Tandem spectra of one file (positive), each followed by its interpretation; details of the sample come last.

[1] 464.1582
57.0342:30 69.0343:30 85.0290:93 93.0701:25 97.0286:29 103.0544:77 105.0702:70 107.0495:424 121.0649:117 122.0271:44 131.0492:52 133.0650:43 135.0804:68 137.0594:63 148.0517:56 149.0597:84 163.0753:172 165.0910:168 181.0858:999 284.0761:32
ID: Ranked ion formulas (unconfirmed): C19H30NO10S+ (94% of fragment height). If right, neutral C19H26O10S, [M+NH4]+. If C19H30NO10S+: fragments: 181.0858 C10H13O3+, 165.0910 C10H13O2+, 163.0753 C10H11O2+, 149.0597 C9H9O2+, 137.0594 C8H9O2+, 135.0804 C9H11O+, 133.0650 C9H9O+, 131.0492 C9H7O+, 121.0649 C8H9O+, 107.0495 C7H7O+, 105.0702 C8H9+, 103.0544 C8H7+, 85.0290 C4H5O2+. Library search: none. CE 27.5.

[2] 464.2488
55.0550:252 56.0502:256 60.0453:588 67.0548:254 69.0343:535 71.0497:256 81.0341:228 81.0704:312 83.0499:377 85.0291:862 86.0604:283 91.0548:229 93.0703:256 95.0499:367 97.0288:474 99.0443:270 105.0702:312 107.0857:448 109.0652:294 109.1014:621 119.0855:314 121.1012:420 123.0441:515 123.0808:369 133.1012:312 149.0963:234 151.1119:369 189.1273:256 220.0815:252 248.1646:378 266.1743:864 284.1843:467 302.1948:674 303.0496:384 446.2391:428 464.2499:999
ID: Tentative composition C21H38NO10+. CE 27.5.
Peak formulas, by exact mass: 55.0550 C4H7+; 56.0502 C3H6N+; 60.0453 C2H6NO+; 67.0548 C5H7+; 69.0343 C4H5O+; 71.0497 C4H7O+; 81.0341 C5H5O+; 81.0704 C6H9+; 83.0499 C5H7O+; 85.0291 C4H5O2+; 86.0604 C4H8NO+; 91.0548 C7H7+; 93.0703 C7H9+; 95.0499 C6H7O+; 97.0288 C5H5O2+; 99.0443 C5H7O2+; 105.0702 C8H9+; 107.0857 C8H11+; 109.0652 C7H9O+; 109.1014 C8H13+; 119.0855 C9H11+; 121.1012 C9H13+; 123.0441 C7H7O2+; 123.0808 C8H11O+; 133.1012 C10H13+; 149.0963 C10H13O+; 151.1119 C10H15O+; 189.1273 C13H17O+; 220.0815 C8H14NO6+; 248.1646 C15H22NO2+; 266.1743 C15H24NO3+; 446.2391 C21H36NO9+ (H2O lost); 464.2499 C21H38NO10+ precursor

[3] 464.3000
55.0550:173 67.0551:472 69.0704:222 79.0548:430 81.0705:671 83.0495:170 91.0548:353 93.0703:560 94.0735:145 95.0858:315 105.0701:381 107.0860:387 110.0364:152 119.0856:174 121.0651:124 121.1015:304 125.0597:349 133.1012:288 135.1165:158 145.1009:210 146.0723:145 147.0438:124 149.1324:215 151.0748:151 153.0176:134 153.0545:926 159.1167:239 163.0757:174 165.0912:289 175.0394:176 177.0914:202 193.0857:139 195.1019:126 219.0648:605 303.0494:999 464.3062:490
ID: Tentative composition C26H42NO6+. CE 27.5.
Peak formulas, by exact mass: 55.0550 C4H7+; 67.0551 C5H7+; 69.0704 C5H9+; 79.0548 C6H7+; 81.0705 C6H9+; 83.0495 C5H7O+; 91.0548 C7H7+; 93.0703 C7H9+; 95.0858 C7H11+; 105.0701 C8H9+; 107.0860 C8H11+; 110.0364 C6H6O2+•; 119.0856 C9H11+; 121.0651 C8H9O+; 121.1015 C9H13+; 125.0597 C7H9O2+; 133.1012 C10H13+; 135.1165 C10H15+; 145.1009 C11H13+; 146.0723 C10H10O+•; 147.0438 C9H7O2+; 149.1324 C11H17+; 151.0748 C9H11O2+; 153.0176 C7H5O4+; 153.0545 C8H9O3+; 159.1167 C12H15+; 163.0757 C10H11O2+; 165.0912 C10H13O2+; 175.0394 C10H7O3+; 177.0914 C11H13O2+; 193.0857 C11H13O3+; 195.1019 C11H15O3+; 219.0648 C12H11O4+; 464.3062 C26H42NO6+ precursor

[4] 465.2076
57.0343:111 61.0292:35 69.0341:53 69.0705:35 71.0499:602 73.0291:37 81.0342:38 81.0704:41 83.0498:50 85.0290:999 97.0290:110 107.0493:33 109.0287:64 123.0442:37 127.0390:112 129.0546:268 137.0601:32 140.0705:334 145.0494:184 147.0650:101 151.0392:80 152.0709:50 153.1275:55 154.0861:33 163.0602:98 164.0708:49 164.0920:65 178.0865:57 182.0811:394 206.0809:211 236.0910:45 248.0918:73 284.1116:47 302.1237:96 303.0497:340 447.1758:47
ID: Tentative composition C19H33N2O11+. CE 27.5.
Peak formulas, by exact mass: 57.0343 C3H5O+; 69.0341 C4H5O+; 71.0499 C4H7O+; 81.0704 C6H9+; 83.0498 C5H7O+; 85.0290 C4H5O2+; 97.0290 C5H5O2+; 109.0287 C6H5O2+; 127.0390 C6H7O3+; 129.0546 C6H9O3+; 140.0705 C7H10NO2+; 145.0494 C6H9O4+; 147.0650 C6H11O4+; 151.0392 C8H7O3+; 152.0709 C8H10NO2+; 153.1275 C10H17O+; 163.0602 C6H11O5+; 164.0708 C9H10NO2+; 164.0920 C6H14NO4+; 178.0865 C10H12NO2+; 182.0811 C9H12NO3+; 206.0809 C11H12NO3+; 236.0910 C12H14NO4+; 248.0918 C13H14NO4+; 302.1237 C13H20NO7+

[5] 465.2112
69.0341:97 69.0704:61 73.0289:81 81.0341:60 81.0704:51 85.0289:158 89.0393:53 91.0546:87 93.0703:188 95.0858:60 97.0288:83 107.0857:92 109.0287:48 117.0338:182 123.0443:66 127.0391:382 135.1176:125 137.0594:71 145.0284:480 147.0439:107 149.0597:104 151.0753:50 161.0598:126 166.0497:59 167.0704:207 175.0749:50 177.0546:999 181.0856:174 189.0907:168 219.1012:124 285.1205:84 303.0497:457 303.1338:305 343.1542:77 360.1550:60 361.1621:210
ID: Low-mass fragments fit 127.0391 C6H7O3+, 123.0443 C7H7O2+, 107.0857 C8H11+, 97.0288 C5H5O2+, 95.0858 C7H11+, 93.0703 C7H9+, 91.0546 C7H7+, 85.0289 C4H5O2+, 81.0704 C6H9+, 81.0341 C5H5O+, 73.0289 C3H5O2+, 69.0704 C5H9+. No formula scored well. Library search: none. CE 27.5.

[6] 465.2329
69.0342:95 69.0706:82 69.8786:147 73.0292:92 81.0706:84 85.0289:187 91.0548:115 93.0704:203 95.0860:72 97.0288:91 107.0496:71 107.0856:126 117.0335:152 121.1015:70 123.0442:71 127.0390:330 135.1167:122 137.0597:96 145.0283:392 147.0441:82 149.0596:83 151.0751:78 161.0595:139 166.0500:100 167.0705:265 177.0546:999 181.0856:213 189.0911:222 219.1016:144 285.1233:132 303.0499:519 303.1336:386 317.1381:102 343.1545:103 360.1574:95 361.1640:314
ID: Low-mass fragments fit 167.0705 C9H11O3+, 135.1167 C10H15+, 127.0390 C6H7O3+, 123.0442 C7H7O2+, 121.1015 C9H13+, 107.0856 C8H11+, 107.0496 C7H7O+, 97.0288 C5H5O2+, 95.0860 C7H11+, 93.0704 C7H9+, 91.0548 C7H7+, 85.0289 C4H5O2+. No formula scored well. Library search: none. CE 27.5.

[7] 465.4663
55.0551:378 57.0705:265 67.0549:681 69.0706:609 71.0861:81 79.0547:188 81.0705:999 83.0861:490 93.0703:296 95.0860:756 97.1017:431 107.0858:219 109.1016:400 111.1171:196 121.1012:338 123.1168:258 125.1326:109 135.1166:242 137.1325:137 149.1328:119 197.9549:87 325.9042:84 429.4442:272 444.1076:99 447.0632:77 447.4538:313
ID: Tentatively the lipid FA 31:1 (C31H60O2, [M+H]+). CE 27.5.
Peak formulas, by exact mass: 55.0551 C4H7+; 57.0705 C4H9+; 67.0549 C5H7+; 69.0706 C5H9+; 71.0861 C5H11+; 79.0547 C6H7+; 81.0705 C6H9+; 83.0861 C6H11+; 93.0703 C7H9+; 95.0860 C7H11+; 97.1017 C7H13+; 107.0858 C8H11+; 109.1016 C8H13+; 111.1171 C8H15+; 121.1012 C9H13+; 123.1168 C9H15+; 125.1326 C9H17+; 135.1166 C10H15+; 137.1325 C10H17+; 149.1328 C11H17+

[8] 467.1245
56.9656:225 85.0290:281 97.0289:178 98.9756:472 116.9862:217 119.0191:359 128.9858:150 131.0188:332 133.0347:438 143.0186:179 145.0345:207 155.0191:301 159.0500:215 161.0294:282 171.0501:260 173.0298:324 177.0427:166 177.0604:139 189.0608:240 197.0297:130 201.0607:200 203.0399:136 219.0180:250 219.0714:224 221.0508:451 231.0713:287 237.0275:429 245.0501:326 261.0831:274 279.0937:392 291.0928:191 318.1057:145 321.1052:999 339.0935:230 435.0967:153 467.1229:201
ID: Mass differences fit C6H8O6 to 291.0928, C12H20O10 to 143.0186. Low-mass fragments fit 97.0289 C5H5O2+, 85.0290 C4H5O2+. No formula scored well. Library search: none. CE 27.5.

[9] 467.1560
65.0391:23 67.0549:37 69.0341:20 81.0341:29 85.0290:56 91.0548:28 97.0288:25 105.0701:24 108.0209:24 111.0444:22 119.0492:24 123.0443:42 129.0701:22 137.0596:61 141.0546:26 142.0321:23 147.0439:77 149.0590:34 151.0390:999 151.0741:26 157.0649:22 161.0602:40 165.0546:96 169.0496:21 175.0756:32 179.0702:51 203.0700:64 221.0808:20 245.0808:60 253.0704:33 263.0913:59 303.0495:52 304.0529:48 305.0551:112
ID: Low-mass fragments fit 85.0290 C4H5O2+. Ranked ion formulas (unconfirmed): C23H23N4O7+ (96% of fragment height). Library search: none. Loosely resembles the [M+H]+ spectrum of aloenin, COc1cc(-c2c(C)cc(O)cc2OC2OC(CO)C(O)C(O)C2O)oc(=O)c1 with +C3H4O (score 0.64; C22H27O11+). CE 27.5.

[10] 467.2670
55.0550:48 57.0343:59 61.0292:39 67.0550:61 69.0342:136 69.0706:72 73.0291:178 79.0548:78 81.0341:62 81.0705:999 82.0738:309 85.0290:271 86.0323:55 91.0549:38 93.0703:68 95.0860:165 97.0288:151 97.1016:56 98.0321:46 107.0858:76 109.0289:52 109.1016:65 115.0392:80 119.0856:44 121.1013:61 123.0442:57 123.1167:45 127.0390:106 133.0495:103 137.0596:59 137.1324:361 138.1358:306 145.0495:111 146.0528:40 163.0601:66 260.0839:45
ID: Low-mass fragments fit 163.0601 C6H11O5+, 145.0495 C6H9O4+, 137.1324 C10H17+, 133.0495 C5H9O4+, 127.0390 C6H7O3+, 123.0442 C7H7O2+, 121.1013 C9H13+, 115.0392 C5H7O3+, 109.1016 C8H13+, 109.0289 C6H5O2+, 107.0858 C8H11+, 97.1016 C7H13+, 97.0288 C5H5O2+, 95.0860 C7H11+, 93.0703 C7H9+, 85.0290 C4H5O2+, 81.0705 C6H9+, 81.0341 C5H5O+, 79.0548 C6H7+. No formula scored well. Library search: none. CE 27.5.

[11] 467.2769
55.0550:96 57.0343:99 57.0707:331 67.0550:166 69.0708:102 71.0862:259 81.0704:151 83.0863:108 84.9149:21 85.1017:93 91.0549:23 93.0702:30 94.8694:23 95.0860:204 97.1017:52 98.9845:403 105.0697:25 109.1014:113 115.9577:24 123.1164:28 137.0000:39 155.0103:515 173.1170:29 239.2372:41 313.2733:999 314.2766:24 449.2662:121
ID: Tentative composition C22H44O8P+. CE 27.5.
Peak formulas, by exact mass: 55.0550 C4H7+; 57.0343 C3H5O+; 57.0707 C4H9+; 67.0550 C5H7+; 69.0708 C5H9+; 71.0862 C5H11+; 81.0704 C6H9+; 83.0863 C6H11+; 85.1017 C6H13+; 95.0860 C7H11+; 97.1017 C7H13+; 98.9845 H4O4P+; 109.1014 C8H13+; 155.0103 C3H8O5P+; 239.2372 C16H31O+; 313.2733 C19H37O3+; 449.2662 C22H42O7P+ (H2O lost)

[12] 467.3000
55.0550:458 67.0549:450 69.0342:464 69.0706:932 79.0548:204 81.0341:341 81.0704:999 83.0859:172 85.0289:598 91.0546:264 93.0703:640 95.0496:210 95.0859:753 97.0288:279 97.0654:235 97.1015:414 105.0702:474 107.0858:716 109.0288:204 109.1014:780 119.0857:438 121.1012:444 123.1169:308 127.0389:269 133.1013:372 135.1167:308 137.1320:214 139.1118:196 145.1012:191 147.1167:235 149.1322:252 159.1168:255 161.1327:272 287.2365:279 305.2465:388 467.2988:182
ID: Tentative composition C26H43O7+. CE 27.5.
Peak formulas, by exact mass: 55.0550 C4H7+; 67.0549 C5H7+; 69.0342 C4H5O+; 69.0706 C5H9+; 79.0548 C6H7+; 81.0341 C5H5O+; 81.0704 C6H9+; 83.0859 C6H11+; 85.0289 C4H5O2+; 91.0546 C7H7+; 93.0703 C7H9+; 95.0496 C6H7O+; 95.0859 C7H11+; 97.0288 C5H5O2+; 97.0654 C6H9O+; 97.1015 C7H13+; 105.0702 C8H9+; 107.0858 C8H11+; 109.0288 C6H5O2+; 109.1014 C8H13+; 119.0857 C9H11+; 121.1012 C9H13+; 123.1169 C9H15+; 127.0389 C6H7O3+; 133.1013 C10H13+; 135.1167 C10H15+; 137.1320 C10H17+; 139.1118 C9H15O+; 145.1012 C11H13+; 147.1167 C11H15+; 149.1322 C11H17+; 159.1168 C12H15+; 161.1327 C12H17+; 287.2365 C20H31O+; 467.2988 C26H43O7+ precursor

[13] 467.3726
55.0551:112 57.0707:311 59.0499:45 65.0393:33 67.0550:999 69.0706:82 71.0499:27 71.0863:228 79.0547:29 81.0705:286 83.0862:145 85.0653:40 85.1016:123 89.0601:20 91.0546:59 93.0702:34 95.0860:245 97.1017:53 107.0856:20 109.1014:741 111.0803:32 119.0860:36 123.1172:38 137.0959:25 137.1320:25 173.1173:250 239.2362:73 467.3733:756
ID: Tentative composition C28H51O5+. CE 27.5.
Peak formulas, by exact mass: 55.0551 C4H7+; 57.0707 C4H9+; 59.0499 C3H7O+; 67.0550 C5H7+; 69.0706 C5H9+; 71.0863 C5H11+; 81.0705 C6H9+; 83.0862 C6H11+; 85.0653 C5H9O+; 85.1016 C6H13+; 91.0546 C7H7+; 95.0860 C7H11+; 97.1017 C7H13+; 109.1014 C8H13+; 173.1173 C9H17O3+; 239.2362 C16H31O+; 467.3733 C28H51O5+ precursor

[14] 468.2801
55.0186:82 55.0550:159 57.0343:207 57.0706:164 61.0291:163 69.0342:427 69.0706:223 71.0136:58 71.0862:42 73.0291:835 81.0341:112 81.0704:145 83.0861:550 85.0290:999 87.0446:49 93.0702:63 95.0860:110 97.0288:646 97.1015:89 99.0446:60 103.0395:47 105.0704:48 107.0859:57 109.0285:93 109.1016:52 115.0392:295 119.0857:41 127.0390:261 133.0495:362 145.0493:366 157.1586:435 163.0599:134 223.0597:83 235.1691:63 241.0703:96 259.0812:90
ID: [M+NH4]+ of C21H38O10; a weak lead is CC(C)=CCCC(C)CCOC1OC(COC2OCC(O)C(O)C2O)C(O)C(O)C1O or something close to it. CE 27.5.
Peak formulas, by exact mass: 55.0186 C3H3O+; 55.0550 C4H7+; 57.0343 C3H5O+; 57.0706 C4H9+; 61.0291 C2H5O2+; 69.0342 C4H5O+; 69.0706 C5H9+; 71.0136 C3H3O2+; 71.0862 C5H11+; 73.0291 C3H5O2+; 81.0341 C5H5O+; 81.0704 C6H9+; 83.0861 C6H11+; 85.0290 C4H5O2+; 87.0446 C4H7O2+; 93.0702 C7H9+; 95.0860 C7H11+; 97.0288 C5H5O2+; 97.1015 C7H13+; 99.0446 C5H7O2+; 103.0395 C4H7O3+; 105.0704 C8H9+; 107.0859 C8H11+; 109.0285 C6H5O2+; 109.1016 C8H13+; 115.0392 C5H7O3+; 119.0857 C9H11+; 127.0390 C6H7O3+; 133.0495 C5H9O4+; 145.0493 C6H9O4+; 157.1586 C10H21O+; 163.0599 C6H11O5+; 223.0597 C11H11O5+; 235.1691 C15H23O2+; 241.0703 C11H13O6+
Chance of each structure for C21H38O10 [M+NH4]+: CC(C)=CCCC(C)CCOC1OC(COC2OCC(O)C(O)C2O)C(O)C(O)C1O, p=17%; something else, p=83%

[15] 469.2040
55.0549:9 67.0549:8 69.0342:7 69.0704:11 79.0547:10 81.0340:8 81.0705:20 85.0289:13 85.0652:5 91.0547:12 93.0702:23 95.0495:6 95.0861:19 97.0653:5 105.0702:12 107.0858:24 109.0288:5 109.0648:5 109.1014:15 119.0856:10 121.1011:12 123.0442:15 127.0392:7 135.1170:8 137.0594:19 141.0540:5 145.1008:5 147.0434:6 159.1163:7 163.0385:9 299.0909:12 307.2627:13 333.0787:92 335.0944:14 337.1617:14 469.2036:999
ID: Tentative composition C21H34NaO10+. CE 27.5.
Peak formulas, by exact mass: 55.0549 C4H7+; 67.0549 C5H7+; 69.0342 C4H5O+; 69.0704 C5H9+; 79.0547 C6H7+; 81.0340 C5H5O+; 81.0705 C6H9+; 85.0289 C4H5O2+; 85.0652 C5H9O+; 91.0547 C7H7+; 93.0702 C7H9+; 95.0495 C6H7O+; 95.0861 C7H11+; 97.0653 C6H9O+; 105.0702 C8H9+; 107.0858 C8H11+; 109.0288 C6H5O2+; 109.0648 C7H9O+; 109.1014 C8H13+; 119.0856 C9H11+; 121.1011 C9H13+; 123.0442 C7H7O2+; 127.0392 C6H7O3+; 135.1170 C10H15+; 137.0594 C8H9O2+; 141.0540 C7H9O3+; 145.1008 C11H13+; 147.0434 C9H7O2+; 159.1163 C12H15+; 163.0385 C9H7O3+; 333.0787 C11H18NaO10+; 335.0944 C11H20NaO10+; 337.1617 C16H26NaO6+; 469.2036 C21H34NaO10+ precursor

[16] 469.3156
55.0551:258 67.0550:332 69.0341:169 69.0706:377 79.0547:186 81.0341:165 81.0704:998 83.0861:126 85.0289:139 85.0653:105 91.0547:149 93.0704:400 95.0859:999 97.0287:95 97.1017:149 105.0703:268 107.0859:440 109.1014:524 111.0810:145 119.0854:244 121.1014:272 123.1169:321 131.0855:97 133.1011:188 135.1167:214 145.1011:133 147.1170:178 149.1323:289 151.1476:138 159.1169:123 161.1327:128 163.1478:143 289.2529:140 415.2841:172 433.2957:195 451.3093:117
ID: C26H45O7+; most likely C26H44O7 as [M+H]+. No structure assigned. Class: Prenol lipids. CE 27.5.
Peak formulas, by exact mass: 55.0551 C4H7+; 67.0550 C5H7+; 69.0341 C4H5O+; 69.0706 C5H9+; 79.0547 C6H7+; 81.0341 C5H5O+; 81.0704 C6H9+; 83.0861 C6H11+; 85.0289 C4H5O2+; 85.0653 C5H9O+; 91.0547 C7H7+; 93.0704 C7H9+; 95.0859 C7H11+; 97.0287 C5H5O2+; 97.1017 C7H13+; 105.0703 C8H9+; 107.0859 C8H11+; 109.1014 C8H13+; 111.0810 C7H11O+; 119.0854 C9H11+; 121.1014 C9H13+; 123.1169 C9H15+; 131.0855 C10H11+; 133.1011 C10H13+; 135.1167 C10H15+; 145.1011 C11H13+; 147.1170 C11H15+; 149.1323 C11H17+; 151.1476 C11H19+; 159.1169 C12H15+; 161.1327 C12H17+; 163.1478 C12H19+; 289.2529 C20H33O+; 415.2841 C26H39O4+ (3 H2O lost); 433.2957 C26H41O5+ (2 H2O lost)

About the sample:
Study organism: Cinnamomum camphora
Acquired on: Q Exactive
Dataset: Reference metabolome of Cinnamomum camphora, several tissues, redundant spectra removed
